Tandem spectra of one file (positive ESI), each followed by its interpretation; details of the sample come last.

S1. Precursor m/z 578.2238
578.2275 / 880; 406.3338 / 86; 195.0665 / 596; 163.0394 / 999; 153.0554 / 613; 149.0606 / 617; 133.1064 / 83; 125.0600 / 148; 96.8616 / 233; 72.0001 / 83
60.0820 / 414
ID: Tentative formulas, best first: C28H36NO12+ (score 0.73, explains 70%). If C28H36NO12+: assigned ions: 195.0665 C10H11O4+, 163.0394 C9H7O3+, 153.0554 C8H9O3+, 149.0606 C9H9O2+, 125.0600 C7H9O2+.

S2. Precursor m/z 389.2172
389.2172 / 81 <C19H33O8+ precursor>; 373.1836 / 222; 333.1910 / 109 <C16H29O7+ (C3H4O lost)>; 227.1643 / 204 <C13H23O3+>; 210.1571 / 144; 209.1538 / 999 <C13H21O2+>; 191.1432 / 102 <C13H19O+>; 175.1483 / 247 <C13H19+>; 173.1327 / 93 <C13H17+>; 163.0391 / 247 <C9H7O3+>
153.1275 / 262 <C10H17O+>; 146.0813 / 567; 135.1170 / 71 <C10H15+>; 130.0865 / 54
ID: C19H33O8+; most likely C19H32O8 as [M+H]+. No structure assigned.
Candidates for C19H32O8 [M+H]+, with the chance of each: 19% 5a,6a-Epoxy-7E-megastigmene-3a,9e-diol 3-glucoside, CC(O)C=CC12OC1(C)CC(OC1OC(CO)C(O)C(O)C1O)CC2(C)C; 14% Ascleposide E, CC(=O)CCC1C2(C)COC1(C)CC(OC1OC(CO)C(O)C(O)C1O)C2; 6% CC(=O)CCC1=C(C)C(OC2OC(CO)C(O)C(O)C2O)C(O)CC1(C)C; 61% not listed

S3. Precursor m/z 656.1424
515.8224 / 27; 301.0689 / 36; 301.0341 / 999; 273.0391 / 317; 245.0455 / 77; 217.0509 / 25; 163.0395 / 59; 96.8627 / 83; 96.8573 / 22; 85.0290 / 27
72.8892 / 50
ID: Tentative formulas, best first: C20H35NO21P+ (score 0.20, explains 73%); C25H31NNaO18+ (score 0.18, explains 73%).

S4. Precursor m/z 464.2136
435.2794 / 154; 434.2761 / 622; 411.2000 / 184; 407.2480 / 133; 406.2446 / 675; 389.2180 / 97 <C19H33O8+ (CHNO3 lost)>; 322.1504 / 557 <C13H24NO8+>; 299.0745 / 108; 294.1190 / 82 <C11H20NO8+>; 277.0925 / 109 <C11H17O8+>
227.1647 / 216 <C13H23O3+>; 210.1575 / 140; 209.1542 / 999 <C13H21O2+>; 163.0394 / 208 <C9H7O3+>
ID: Composition C20H34NO11+; not identified further. Likely class: Organooxygen compounds. A better scan would help confirm this.

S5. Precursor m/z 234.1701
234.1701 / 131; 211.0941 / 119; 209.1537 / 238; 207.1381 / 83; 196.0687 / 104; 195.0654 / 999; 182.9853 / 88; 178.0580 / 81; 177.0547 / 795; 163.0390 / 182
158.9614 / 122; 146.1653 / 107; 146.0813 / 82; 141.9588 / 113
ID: Fragments with one fitting formula: 146.0813 C6H12NO3+.

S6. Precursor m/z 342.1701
342.1710 / 999 <C20H24NO4+ precursor>; 299.1290 / 42 <C18H19O4+ (C2H5N lost)>; 297.1131 / 323 <C18H17O4+ (C2H7N lost)>; 282.0894 / 78 <C17H14O4+•>; 279.1020 / 13; 265.0867 / 269 <C17H13O3+ (C3H11NO lost)>; 237.0918 / 61 <C16H13O2+>; 222.0680 / 17; 219.0815 / 25; 209.0969 / 14
207.0813 / 14; 191.0864 / 18 <C15H11+>; 96.8630 / 19; 58.0663 / 403 <C3H8N+>
ID: Composition C20H24NO4+; not identified further. Likely class: Aporphines.
Candidates for C20H23NO4 [M+H]+, with the chance of each: 30% Magnoflorine, COc1cc2c3c(c1[O-])-c1c(ccc(OC)c1O)CC3[N+](C)(C)CC2; 70% not listed

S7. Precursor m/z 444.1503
444.1504 / 284 <C19H26NO11+ precursor>; 442.1348 / 63; 432.2596 / 59; 429.1293 / 42; 428.1274 / 213; 427.1242 / 999 <C19H23O11+ (NH3 lost)>; 387.2017 / 62; 326.0954 / 27; 325.0920 / 177 <C15H17O8+>; 322.1500 / 28
207.1382 / 102 <C13H19O2+>; 181.0497 / 35; 164.0423 / 25; 163.0390 / 273 <C9H7O3+>
ID: C19H26NO11+; most likely C19H22O11 as [M+NH4]+. No structure assigned. A better scan would help confirm this.

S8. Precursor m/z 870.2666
427.1254 / 92 <C19H23O11+>; 325.0930 / 120 <C15H17O8+>; 307.0820 / 26; 181.0502 / 64 <C9H9O4+>; 163.0396 / 999 <C9H7O3+>; 145.0291 / 41 <C9H5O2+>; 135.0446 / 27
ID: C38H48NO22+; most likely C38H44O22 as [M+NH4]+. No structure assigned.
Candidates for C38H44O22 [M+NH4]+, with the chance of each: 30% Viarumacids a, O=C(C=Cc1ccc(OC2OC(COC(=O)C3(O)CC(O)C(O)C(OC(=O)C=Cc4ccc(O)c(O)c4)C3)C(O)C(O)C2O)c(O)c1)OC1CC(O)(C(=O)O)CC(O)C1O; 70% not listed

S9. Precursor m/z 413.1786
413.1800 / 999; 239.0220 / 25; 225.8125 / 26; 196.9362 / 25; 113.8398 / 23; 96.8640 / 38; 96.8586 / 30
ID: Composition C18H30NaO9+; not identified further. Another ion of the same compound would help confirm this.

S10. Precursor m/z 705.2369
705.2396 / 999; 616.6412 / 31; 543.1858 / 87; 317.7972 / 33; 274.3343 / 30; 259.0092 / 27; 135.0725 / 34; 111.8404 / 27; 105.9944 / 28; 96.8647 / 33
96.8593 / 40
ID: [M+Na]+ of C32H42O16; a weak lead is Pinoresinol diglucoside, COc1cc(C2OCC3C(c4ccc(OC5OC(CO)C(O)C(O)C5O)c(OC)c4)OCC23)ccc1OC1OC(CO)C(O)C(O)C1O or something close to it.

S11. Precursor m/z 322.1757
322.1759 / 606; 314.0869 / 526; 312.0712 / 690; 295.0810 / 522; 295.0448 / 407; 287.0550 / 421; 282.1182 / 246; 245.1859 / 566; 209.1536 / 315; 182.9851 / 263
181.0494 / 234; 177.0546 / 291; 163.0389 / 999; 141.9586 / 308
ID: Composition C16H24N3O4+; not identified further. A better scan would help confirm this. Some main peaks are unassigned, so the spectrum may be mixed.

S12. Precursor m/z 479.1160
479.1174 / 734 <C20H24NaO12+ precursor>; 435.1277 / 47 <C19H24NaO10+ (CO2 lost)>; 299.0745 / 999 <C11H16NaO8+>
ID: Ion formula probably C20H24NaO12+.

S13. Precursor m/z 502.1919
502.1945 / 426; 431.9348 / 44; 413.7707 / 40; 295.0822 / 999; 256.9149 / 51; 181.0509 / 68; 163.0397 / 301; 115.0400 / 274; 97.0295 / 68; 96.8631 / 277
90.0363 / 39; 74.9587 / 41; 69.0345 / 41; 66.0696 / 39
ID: Tentative formulas, best first: C22H32NO12+ (score 0.51, explains 49%). If C22H32NO12+: fragment formulas: 295.0822 C14H15O7+, 181.0509 C9H9O4+, 163.0397 C9H7O3+, 115.0400 C5H7O3+, 97.0295 C5H5O2+, 69.0345 C4H5O+.

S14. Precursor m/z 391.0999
391.1008 / 999 <C17H20NaO9+ precursor>; 373.0893 / 25; 215.0530 / 87 <C7H12NaO6+>; 199.0366 / 61 <C10H8NaO3+>; 197.0425 / 35 <C7H10NaO5+>; 177.0555 / 39 <C10H9O3+>; 149.0239 / 66 <C8H5O3+>; 145.0287 / 17 <C9H5O2+>; 96.8664 / 14; 96.8598 / 64
83.8928 / 11
ID: Tentatively 3-O-Feruloylquinic acid, COc1cc(C=CC(=O)OC2CC(O)(C(=O)O)CC(O)C2O)ccc1O (C17H20O9, [M+Na]+). Likely class: Organooxygen compounds.
Candidates for C17H20O9 [M+Na]+, with the chance of each: 68% 3-O-Feruloylquinic acid, COc1cc(C=CC(=O)OC2CC(O)(C(=O)O)CC(O)C2O)ccc1O; 12% 4-Feruloylquinic acid, COc1cc(C=CC(=O)OC2C(O)CC(O)(C(=O)O)CC2O)ccc1O; 3% COc1ccc(C=CC(=O)OC2C(O)CC(O)(C(=O)O)CC2O)cc1O; 17% not listed

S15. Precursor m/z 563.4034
563.4050 / 27 <C32H55N2O6+ precursor>; 282.2061 / 505; 135.1168 / 25; 130.0864 / 999 <C6H12NO2+>; 107.0859 / 139 <C8H11+>; 96.8625 / 22; 95.0861 / 43 <C7H11+>; 93.0703 / 87 <C7H9+>; 84.0814 / 142 <C5H10N+>
ID: Ion formula probably C32H55N2O6+.

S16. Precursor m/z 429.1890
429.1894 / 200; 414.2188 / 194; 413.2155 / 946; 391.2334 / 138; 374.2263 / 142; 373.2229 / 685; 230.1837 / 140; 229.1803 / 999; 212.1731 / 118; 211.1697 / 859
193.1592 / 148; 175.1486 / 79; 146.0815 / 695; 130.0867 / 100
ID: Fragments with one fitting formula: 146.0815 C6H12NO3+.

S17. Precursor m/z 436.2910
436.2919 / 141 <C21H42NO8+ precursor>; 229.1806 / 872 <C13H25O3+>; 211.1699 / 999 <C13H23O2+>; 193.1594 / 259 <C13H21O+>; 175.1489 / 151 <C13H19+>; 171.1383 / 72 <C10H19O2+>; 155.1071 / 122 <C9H15O2+>; 153.1282 / 84 <C10H17O+>; 137.0962 / 73 <C9H13O+>; 135.1174 / 161 <C10H15+>
109.1019 / 121 <C8H13+>; 99.0813 / 452 <C6H11O+>; 95.0865 / 89 <C7H11+>; 95.0499 / 96 <C6H7O+>
ID: Ion formula probably C21H42NO8+.

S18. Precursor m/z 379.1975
265.1559 / 31; 214.1193 / 477 <C9H16N3O3+>; 186.1245 / 999 <C8H16N3O2+>; 169.0978 / 188 <C8H13N2O2+>; 166.0873 / 85 <C9H12NO2+>; 152.0713 / 35; 141.1027 / 246 <C7H13N2O+>; 127.0872 / 214 <C6H11N2O+>; 120.0815 / 184 <C8H10N+>; 98.0250 / 31
96.8645 / 38; 96.8589 / 55; 87.0566 / 42 <C3H7N2O+>; 72.0818 / 656 <C4H10N+>
ID: [M+H]+ of C18H26N4O5; a weak lead is Asn-Val-Phe, CC(C)C(NC(=O)C(N)CC(N)=O)C(=O)NC(Cc1ccccc1)C(=O)O or something close to it. Likely class: Polypeptides.
Candidates for C18H26N4O5 [M+H]+, with the chance of each: 67% Asn-Val-Phe, CC(C)C(NC(=O)C(N)CC(N)=O)C(=O)NC(Cc1ccccc1)C(=O)O; 33% not listed

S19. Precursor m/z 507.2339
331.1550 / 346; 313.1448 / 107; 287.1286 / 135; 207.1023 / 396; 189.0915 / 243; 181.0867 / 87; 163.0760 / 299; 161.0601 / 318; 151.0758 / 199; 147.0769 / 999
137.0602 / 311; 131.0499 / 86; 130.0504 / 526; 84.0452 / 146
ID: Fragments with one fitting formula: 147.0769 C5H11N2O3+, 130.0504 C5H8NO3+, 84.0452 C4H6NO+. Tentative formulas, best first: C25H35N2O9+ (score 0.29, explains 100%).

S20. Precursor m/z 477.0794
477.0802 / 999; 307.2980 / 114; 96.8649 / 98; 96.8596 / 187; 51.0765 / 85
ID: Composition C20H22KO11+; not identified further. Another ion of the same compound would help confirm this.

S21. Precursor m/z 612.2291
219.1026 / 999 <C13H15O3+>; 201.0919 / 62 <C13H13O2+>; 189.0918 / 157 <C12H13O2+>; 174.0683 / 34; 159.0813 / 32; 157.0654 / 22; 131.0862 / 21; 85.0294 / 43 <C4H5O2+>
ID: Ion formula probably C28H38NO14+.

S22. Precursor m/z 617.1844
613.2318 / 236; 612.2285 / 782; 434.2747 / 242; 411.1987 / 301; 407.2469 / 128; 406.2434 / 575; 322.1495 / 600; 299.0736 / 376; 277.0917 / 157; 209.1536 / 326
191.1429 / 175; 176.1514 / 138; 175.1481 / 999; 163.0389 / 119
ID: Ion formula probably C28H34NaO14+. A better scan would help confirm this. Some main peaks are unassigned, so the spectrum may be mixed.

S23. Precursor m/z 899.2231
461.1072 / 999 <C20H22NaO11+>; 96.8644 / 41
ID: C40H44NaO22+; most likely C20H22O11 as [2M+Na]+. No structure assigned. Another ion of the same compound would help confirm this.

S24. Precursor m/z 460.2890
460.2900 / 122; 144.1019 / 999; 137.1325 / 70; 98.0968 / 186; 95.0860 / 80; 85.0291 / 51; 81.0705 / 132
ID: Fragments with one fitting formula: 137.1325 C10H17+, 98.0968 C6H12N+, 95.0860 C7H11+, 85.0291 C4H5O2+, 81.0705 C6H9+. Tentative formulas, best first: C27H42NO3S+ (score 0.42, explains 94%); C21H43NNaO8+ (score 0.17, explains 94%); C23H42NO8+ (score 0.13, explains 94%).

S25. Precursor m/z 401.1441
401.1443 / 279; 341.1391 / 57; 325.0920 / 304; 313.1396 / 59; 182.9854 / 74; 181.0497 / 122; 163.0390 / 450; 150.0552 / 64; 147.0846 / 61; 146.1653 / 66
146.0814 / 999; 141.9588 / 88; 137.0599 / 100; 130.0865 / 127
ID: Composition C18H25O10+; not identified further. A better scan would help confirm this.

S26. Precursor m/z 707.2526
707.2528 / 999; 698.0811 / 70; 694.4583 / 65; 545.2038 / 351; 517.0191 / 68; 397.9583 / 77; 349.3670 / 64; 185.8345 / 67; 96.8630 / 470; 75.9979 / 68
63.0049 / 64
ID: Ion formula probably C32H44NaO16+.

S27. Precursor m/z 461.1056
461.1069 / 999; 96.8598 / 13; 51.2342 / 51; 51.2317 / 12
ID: Composition C20H22NaO11+; not identified further. Another ion of the same compound would help confirm this.

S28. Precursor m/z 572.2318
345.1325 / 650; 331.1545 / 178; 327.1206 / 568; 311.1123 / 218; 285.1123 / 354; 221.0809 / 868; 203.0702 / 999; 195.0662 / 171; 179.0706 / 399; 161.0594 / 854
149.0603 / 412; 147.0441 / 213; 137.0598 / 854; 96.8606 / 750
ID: C26H38NO13+; most likely C26H34O13 as [M+NH4]+. No structure assigned.

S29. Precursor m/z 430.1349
430.1351 / 81 <C18H24NO11+ precursor>; 423.1266 / 136; 418.1712 / 79; 286.1652 / 81; 263.0893 / 89; 241.1073 / 75 <C12H17O5+>; 209.1175 / 76 <C12H17O3+>; 191.1433 / 139 <C13H19O+>; 163.0391 / 122 <C9H7O3+>; 146.0814 / 999
141.9589 / 87; 137.0599 / 107 <C8H9O2+>; 130.0866 / 130; 126.0917 / 143
ID: Composition C18H24NO11+; not identified further. A better scan would help confirm this.
